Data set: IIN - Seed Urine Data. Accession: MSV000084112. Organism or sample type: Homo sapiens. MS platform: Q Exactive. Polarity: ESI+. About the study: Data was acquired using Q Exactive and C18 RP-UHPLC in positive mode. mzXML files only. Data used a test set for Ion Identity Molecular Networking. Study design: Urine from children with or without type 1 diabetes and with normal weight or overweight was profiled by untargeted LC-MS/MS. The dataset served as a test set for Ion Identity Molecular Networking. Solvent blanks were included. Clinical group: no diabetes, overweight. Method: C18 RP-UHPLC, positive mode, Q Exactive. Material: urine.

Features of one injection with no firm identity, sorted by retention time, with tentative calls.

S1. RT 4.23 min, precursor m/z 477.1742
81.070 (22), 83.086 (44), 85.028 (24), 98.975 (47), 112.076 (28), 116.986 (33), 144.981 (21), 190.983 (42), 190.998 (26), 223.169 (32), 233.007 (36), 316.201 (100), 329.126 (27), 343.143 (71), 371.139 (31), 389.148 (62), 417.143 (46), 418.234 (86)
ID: Fragments with one fitting formula: 112.076 C6H10NO+, 85.028 C4H5O2+, 83.086 C6H11+, 81.070 C6H9+. Formula: undetermined. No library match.

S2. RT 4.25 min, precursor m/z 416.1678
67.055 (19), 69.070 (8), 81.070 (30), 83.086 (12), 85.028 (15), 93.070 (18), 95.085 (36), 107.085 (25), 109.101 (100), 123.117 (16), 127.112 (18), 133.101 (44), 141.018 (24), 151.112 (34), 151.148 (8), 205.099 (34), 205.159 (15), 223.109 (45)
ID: Fragments with one fitting formula: 151.148 C11H19+, 151.112 C10H15O+, 133.101 C10H13+, 127.112 C8H15O+, 123.117 C9H15+, 109.101 C8H13+, 107.085 C8H11+, 95.085 C7H11+, 93.070 C7H9+, 85.028 C4H5O2+, 83.086 C6H11+, 81.070 C6H9+, 69.070 C5H9+, 67.055 C5H7+. Tentative formulas, best first: C20H27NNaO7+ (100% of fragment height). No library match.

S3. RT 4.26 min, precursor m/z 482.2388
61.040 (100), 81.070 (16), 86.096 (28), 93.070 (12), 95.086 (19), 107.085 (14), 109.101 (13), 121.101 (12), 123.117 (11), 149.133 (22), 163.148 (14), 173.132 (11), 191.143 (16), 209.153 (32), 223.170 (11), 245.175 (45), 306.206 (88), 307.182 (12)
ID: Fragments with one fitting formula: 173.132 C13H17+, 163.148 C12H19+, 149.133 C11H17+, 123.117 C9H15+, 121.101 C9H13+, 109.101 C8H13+, 107.085 C8H11+, 95.086 C7H11+, 93.070 C7H9+, 86.096 C5H12N+, 81.070 C6H9+. Possible markers: 86.096 (leucine or isoleucine immonium). Formula: undetermined. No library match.
